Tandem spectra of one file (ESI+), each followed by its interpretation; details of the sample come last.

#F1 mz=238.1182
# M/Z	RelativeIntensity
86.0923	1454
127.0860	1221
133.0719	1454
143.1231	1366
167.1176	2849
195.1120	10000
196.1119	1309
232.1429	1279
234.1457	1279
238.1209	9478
Losses from the precursor: HNCO to 195.1120. Fragments with one fitting formula: 167.1176 C9H15N2O+. RT = 97 s

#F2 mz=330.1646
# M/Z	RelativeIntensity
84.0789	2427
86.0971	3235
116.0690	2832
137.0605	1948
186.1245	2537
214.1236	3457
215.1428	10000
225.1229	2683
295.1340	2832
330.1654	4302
Ion formula probably C14H24N3O6+. This scan alone may not settle the call. RT = 99 s

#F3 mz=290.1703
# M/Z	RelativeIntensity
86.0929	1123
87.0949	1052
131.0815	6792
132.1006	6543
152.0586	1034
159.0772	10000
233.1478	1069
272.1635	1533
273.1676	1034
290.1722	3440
Ion C12H24N3O5+, likely [M+H]+ of C12H23N3O5; structure open. This scan alone may not settle the call. Estimated probability 0.93. RT = 99 s.
Peaks: 131.0815: C5H11N2O2+ loss of C7H13NO3; 152.0586: C7H8N2O2+•; 159.0772: C6H11N2O3+ loss of C6H13NO2

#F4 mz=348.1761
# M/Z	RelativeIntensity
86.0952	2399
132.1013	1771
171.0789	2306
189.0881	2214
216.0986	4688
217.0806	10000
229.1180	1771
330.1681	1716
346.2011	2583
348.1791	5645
No confident match or formula. RT = 105 s

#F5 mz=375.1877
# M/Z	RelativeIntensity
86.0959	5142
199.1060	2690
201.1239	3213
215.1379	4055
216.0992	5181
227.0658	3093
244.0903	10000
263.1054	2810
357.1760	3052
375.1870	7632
Ion C15H27N4O7+, likely [M+H]+ of C15H26N4O7; structure open. This scan alone may not settle the call. Estimated probability 0.82. RT = 105 s.
Peaks: 86.0959: C5H12N+; 201.1239: C9H17N2O3+ loss of C6H10N2O4; 227.0658: C9H11N2O5+ loss of C6H16N2O2; 357.1760: C15H25N4O6+ loss of H2O; 375.1870: precursor

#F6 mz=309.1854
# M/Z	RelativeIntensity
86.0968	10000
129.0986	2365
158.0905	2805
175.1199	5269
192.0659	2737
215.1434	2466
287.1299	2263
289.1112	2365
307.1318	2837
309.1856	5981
Fragments with one fitting formula: 86.0968 C5H12N+. Often a marker: 86.0968 (leucine or isoleucine immonium); isomers are possible. RT = 109 s

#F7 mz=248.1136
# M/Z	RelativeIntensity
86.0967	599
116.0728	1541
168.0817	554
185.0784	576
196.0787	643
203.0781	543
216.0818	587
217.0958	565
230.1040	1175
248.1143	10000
Losses from the precursor: H2O to 230.1040. Fragments with one fitting formula: 86.0967 C5H12N+. Often a marker: 86.0967 (leucine or isoleucine immonium); isomers are possible. RT = 109 s

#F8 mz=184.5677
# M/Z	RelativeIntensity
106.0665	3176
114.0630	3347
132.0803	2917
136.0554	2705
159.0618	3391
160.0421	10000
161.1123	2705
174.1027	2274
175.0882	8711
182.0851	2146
Unassigned. RT = 112 s

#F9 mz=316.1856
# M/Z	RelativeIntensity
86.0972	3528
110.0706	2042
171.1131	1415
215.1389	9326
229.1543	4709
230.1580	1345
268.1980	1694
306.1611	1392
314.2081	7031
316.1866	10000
Ion C14H26N3O5+, likely [M+H]+ of C14H25N3O5; structure open. This scan alone may not settle the call. Estimated probability 0.80. RT = 112 s.
Peaks: 86.0972: C5H12N+; 110.0706: C5H8N3+; 171.1131: C8H15N2O2+ loss of C6H11NO3; 215.1389: C10H19N2O3+ loss of C4H7NO2; 229.1543: C11H21N2O3+ loss of C3H5NO2; 316.1866: precursor

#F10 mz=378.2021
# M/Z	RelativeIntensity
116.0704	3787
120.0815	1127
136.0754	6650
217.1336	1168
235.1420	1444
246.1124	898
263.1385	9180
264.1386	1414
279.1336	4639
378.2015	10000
Tentatively Val-Tyr-Pro, CC(C)C(N)C(=O)NC(Cc1ccc(O)cc1)C(=O)N1CCCC1C(=O)O or a related isomer (C19H27N3O5, [M+H]+). Likely class: Carboxylic acids and derivatives. Estimated probability 0.52. RT = 117 s.
Peaks: 116.0704: C5H10NO2+; 120.0815: C8H10N+; 136.0754: C8H10NO+; 217.1336: C13H17N2O+ loss of C6H11NO4; 246.1124: C14H16NO3+ loss of C5H12N2O2; 263.1385: C14H19N2O3+ loss of C5H9NO2; 264.1386: C18H18NO+ loss of CH10N2O4; 279.1336: C14H19N2O4+ loss of C5H9NO; 378.2015: precursor
Possible structures for C19H27N3O5 [M+H]+ (probability): Val-Tyr-Pro, CC(C)C(N)C(=O)NC(Cc1ccc(O)cc1)C(=O)N1CCCC1C(=O)O, p=0.13; NCCCCC(=O)NC(Cc1ccc(O)cc1)C(=O)N1CCCC1C(=O)O (in silico), p=0.11; Tyr-Val-Pro, CC(C)C(NC(=O)C(N)Cc1ccc(O)cc1)C(=O)N1CCCC1C(=O)O, p=0.07; not listed, p=0.69

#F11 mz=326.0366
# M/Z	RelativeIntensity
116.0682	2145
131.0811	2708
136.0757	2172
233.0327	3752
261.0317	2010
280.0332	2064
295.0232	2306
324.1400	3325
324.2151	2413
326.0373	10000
Ion formula probably C11H12N5O3S2+. This scan alone may not settle the call. RT = 118 s

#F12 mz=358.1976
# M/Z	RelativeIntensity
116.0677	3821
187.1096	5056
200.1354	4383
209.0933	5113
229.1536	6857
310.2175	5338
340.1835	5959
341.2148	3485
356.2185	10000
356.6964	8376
Ion formula probably C16H28N3O6+. This scan alone may not settle the call. RT = 119 s

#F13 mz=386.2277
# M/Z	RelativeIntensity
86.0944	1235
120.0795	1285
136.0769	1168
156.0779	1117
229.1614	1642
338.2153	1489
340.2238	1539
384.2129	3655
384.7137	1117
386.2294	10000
Ion formula probably C18H32N3O6+. This scan alone may not settle the call. RT = 120 s

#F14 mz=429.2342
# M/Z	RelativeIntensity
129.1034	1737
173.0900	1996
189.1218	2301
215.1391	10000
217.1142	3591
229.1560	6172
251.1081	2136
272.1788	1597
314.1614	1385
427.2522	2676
Ion C19H33N4O7+, likely [M+H]+ of C19H32N4O7; structure open. This scan alone may not settle the call. Estimated probability 0.92. RT = 120 s.
Peaks: 215.1391: C10H19N2O3+; 314.1614: C18H22N2O3+•
Possible structures for C19H32N4O7 [M+H]+ (probability): CC(C)C(N)C(=O)NC(CC(=O)O)C(=O)N1CCCC1C(=O)NC(C(=O)O)C(C)C (in silico), p=0.12; CC(C)C(NC(=O)C1CCCN1C(=O)C(NC(=O)C(N)CC(=O)O)C(C)C)C(=O)O (in silico), p=0.04; not listed, p=0.84

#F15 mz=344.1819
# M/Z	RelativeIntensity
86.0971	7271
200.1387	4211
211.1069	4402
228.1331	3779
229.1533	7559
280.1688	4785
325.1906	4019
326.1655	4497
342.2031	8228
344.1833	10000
Ion formula probably C15H26N3O6+. This scan alone may not settle the call. RT = 121 s

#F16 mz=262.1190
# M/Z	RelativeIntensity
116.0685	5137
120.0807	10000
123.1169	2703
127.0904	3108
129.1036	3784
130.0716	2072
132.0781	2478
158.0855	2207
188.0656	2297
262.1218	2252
Ion formula probably C13H16N3O3+. This scan alone may not settle the call. RT = 121 s

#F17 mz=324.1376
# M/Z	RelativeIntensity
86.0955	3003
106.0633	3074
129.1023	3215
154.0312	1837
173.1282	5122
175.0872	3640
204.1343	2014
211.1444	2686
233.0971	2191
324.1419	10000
Fragments with one fitting formula: 173.1282 C8H17N2O2+, 129.1023 C6H13N2O+. Formula candidates: C15H22N3O3S+ 0.22. RT = 122 s

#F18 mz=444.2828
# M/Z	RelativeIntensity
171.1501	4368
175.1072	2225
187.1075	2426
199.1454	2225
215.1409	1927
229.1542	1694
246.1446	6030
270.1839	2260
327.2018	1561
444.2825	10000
No annotation. RT = 126 s

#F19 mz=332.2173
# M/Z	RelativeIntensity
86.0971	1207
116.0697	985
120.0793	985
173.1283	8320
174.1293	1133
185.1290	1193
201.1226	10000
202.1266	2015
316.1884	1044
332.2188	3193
Ion C15H30N3O5+, likely [M+H]+ of C15H29N3O5; structure open. This scan alone may not settle the call. Estimated probability 0.92. RT = 128 s.
Peaks: 86.0971: C5H12N+; 116.0697: C5H10NO2+; 173.1283: C8H17N2O2+ loss of C7H13NO3; 185.1290: C9H17N2O2+ loss of C6H13NO3; 201.1226: C9H17N2O3+ loss of C6H13NO2; 332.2188: precursor

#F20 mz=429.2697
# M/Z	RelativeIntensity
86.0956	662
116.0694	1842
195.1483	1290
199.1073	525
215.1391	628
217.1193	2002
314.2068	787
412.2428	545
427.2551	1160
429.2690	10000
Ion formula probably C20H37N4O6+. RT = 131 s

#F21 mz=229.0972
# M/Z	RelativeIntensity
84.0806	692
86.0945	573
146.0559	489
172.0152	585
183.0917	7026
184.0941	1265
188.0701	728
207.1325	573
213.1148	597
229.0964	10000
Ion C13H13N2O2+, likely [M+H]+ of C13H12N2O2; structure open. Estimated probability 0.84. RT = 133 s.
Peaks: 183.0917: C12H11N2+ loss of CH2O2; 188.0701: C11H10NO2+ loss of C2H3N; 229.0964: precursor

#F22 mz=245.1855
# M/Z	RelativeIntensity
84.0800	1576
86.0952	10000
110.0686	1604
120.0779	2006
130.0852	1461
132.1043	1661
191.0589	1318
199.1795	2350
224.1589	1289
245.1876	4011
Ion C12H25N2O3+, likely [M+H]+ of C12H24N2O3; structure open. RT = 133 s

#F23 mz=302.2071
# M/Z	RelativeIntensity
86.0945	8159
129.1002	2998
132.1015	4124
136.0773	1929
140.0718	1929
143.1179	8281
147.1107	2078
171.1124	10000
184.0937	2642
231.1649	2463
Ion formula probably C14H28N3O4+. RT = 133 s

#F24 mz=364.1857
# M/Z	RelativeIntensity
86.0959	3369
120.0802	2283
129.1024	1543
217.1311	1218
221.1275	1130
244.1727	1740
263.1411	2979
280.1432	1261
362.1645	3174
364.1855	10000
Ion formula probably C18H26N3O5+. This scan alone may not settle the call. RT = 134 s

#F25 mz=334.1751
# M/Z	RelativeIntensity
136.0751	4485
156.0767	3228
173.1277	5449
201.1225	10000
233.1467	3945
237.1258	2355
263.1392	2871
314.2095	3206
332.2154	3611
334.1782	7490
Fragments with one fitting formula: 156.0767 C6H10N3O2+. RT = 135 s

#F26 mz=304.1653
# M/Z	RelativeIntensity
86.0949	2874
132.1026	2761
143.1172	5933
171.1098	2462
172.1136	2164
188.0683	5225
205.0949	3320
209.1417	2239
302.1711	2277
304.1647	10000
Ion formula probably C16H22N3O3+. RT = 136 s

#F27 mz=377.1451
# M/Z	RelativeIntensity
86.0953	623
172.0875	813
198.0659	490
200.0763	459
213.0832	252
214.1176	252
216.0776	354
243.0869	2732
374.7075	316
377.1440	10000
[M+H]+ of C17H20N4O6; best candidate, uncertain: Riboflavin, Cc1cc2nc3c(=O)[nH]c(=O)nc-3n(CC(O)C(O)C(O)CO)c2cc1C. Estimated probability 0.61. RT = 138 s.
Peaks: 172.0875: C10H10N3+; 198.0659: C11H8N3O+ loss of C6H13NO5; 213.0832: C4H13N4O6+ loss of C13H8; 214.1176: C9H16N3O3+ loss of C8H5NO3; 377.1440: precursor
Possible structures for C17H20N4O6 [M+H]+ (probability): Riboflavin, Cc1cc2nc3c(=O)[nH]c(=O)nc-3n(CC(O)C(O)C(O)CO)c2cc1C, p=0.61; Cc1ccc2c(nc3c(=O)[nH]c(=O)nc-3n2CC(O)C(O)C(O)CO)c1C, p=0.08; C=c1nc2c(c(=O)[nH]1)=Nc1cc(C)c(O)cc1N2CC(O)C(O)C(O)CO, p=0.06; Cc1ccc2nc3c(=O)[nH]c(=O)nc-3n(CC(O)C(O)C(O)CO)c2c1C, p=0.03; not listed, p=0.22

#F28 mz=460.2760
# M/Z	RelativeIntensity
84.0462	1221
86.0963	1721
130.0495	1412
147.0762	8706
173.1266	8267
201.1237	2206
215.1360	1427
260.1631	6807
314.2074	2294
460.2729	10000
Fragments with one fitting formula: 147.0762 C5H11N2O3+, 130.0495 C5H8NO3+, 86.0963 C5H12N+. Often a marker: 86.0963 (leucine or isoleucine immonium); isomers are possible. RT = 138 s

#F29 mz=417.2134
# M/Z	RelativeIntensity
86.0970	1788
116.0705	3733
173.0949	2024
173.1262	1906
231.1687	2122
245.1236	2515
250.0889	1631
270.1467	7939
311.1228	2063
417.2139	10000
Ion C21H29N4O5+, likely [M+H]+ of C21H28N4O5; structure open. Estimated probability 0.75. RT = 138 s.
Peaks: 86.0970: C5H12N+; 116.0705: C5H10NO2+; 173.0949: C10H11N3+•; 245.1236: C9H17N4O4+ loss of C12H12O; 417.2139: precursor
Possible structures for C21H28N4O5 [M+H]+ (probability): NC(Cc1ccccc1)C(=O)N1CCCC1C(=O)NCC(=O)N1CCCC1C(=O)O, p=0.38; O=C(O)CNC(=O)C1CCCN1C(=O)C(Cc1ccccc1)NC(=O)C1CCCN1, p=0.05; not listed, p=0.57

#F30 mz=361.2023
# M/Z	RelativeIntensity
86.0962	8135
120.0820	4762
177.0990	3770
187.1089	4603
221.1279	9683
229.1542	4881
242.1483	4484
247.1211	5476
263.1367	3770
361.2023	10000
Fragments with one fitting formula: 86.0962 C5H12N+. Often a marker: 86.0962 (leucine or isoleucine immonium); isomers are possible. RT = 142 s

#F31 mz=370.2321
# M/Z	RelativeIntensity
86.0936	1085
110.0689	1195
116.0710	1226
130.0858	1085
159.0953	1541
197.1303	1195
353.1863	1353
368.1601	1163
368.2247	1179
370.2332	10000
Ion formula probably C18H32N3O5+. This scan alone may not settle the call. RT = 143 s

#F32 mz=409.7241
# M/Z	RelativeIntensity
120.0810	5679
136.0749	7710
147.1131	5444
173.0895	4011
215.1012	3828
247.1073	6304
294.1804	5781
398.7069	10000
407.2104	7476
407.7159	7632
Fragments with one fitting formula: 147.1131 C6H15N2O2+, 120.0810 C8H10N+. Often a marker: 120.0810 (phenylalanine immonium); isomers are possible. RT = 143 s

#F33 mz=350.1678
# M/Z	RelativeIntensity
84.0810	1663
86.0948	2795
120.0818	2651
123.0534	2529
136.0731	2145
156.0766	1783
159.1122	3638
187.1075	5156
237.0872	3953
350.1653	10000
Fragments with one fitting formula: 156.0766 C6H10N3O2+, 84.0810 C5H10N+. Often a marker: 84.0810 (lysine or pipecolate immonium); isomers are possible. RT = 143 s

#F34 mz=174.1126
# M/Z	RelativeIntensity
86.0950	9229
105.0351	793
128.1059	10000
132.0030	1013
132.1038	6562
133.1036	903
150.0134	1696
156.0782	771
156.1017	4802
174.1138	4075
The ion is C8H16NO3+. This scan alone may not settle the call. RT = 144 s

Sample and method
Organism: Mus musculus
Instrument: maXis
Preparation in this study: Feces extracted with ethanol-water (9:1), sulfadimethoxine internal standard; reverse-phase C18 LC-MS, ESI positive, maXis Impact HD.
Study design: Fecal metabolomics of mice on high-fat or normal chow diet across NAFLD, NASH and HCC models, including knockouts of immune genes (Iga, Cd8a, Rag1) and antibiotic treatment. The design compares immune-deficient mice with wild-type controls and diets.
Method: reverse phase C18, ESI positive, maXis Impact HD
Antibiotics: none
Strain: FVB
Material: feces
Health: FVB NASH driven HCC, CD8ko
Genotype: Cd8a knockout
Time: 4 months
Extract: ethanol-water (9:1)
Treatment: high-fat diet
Study: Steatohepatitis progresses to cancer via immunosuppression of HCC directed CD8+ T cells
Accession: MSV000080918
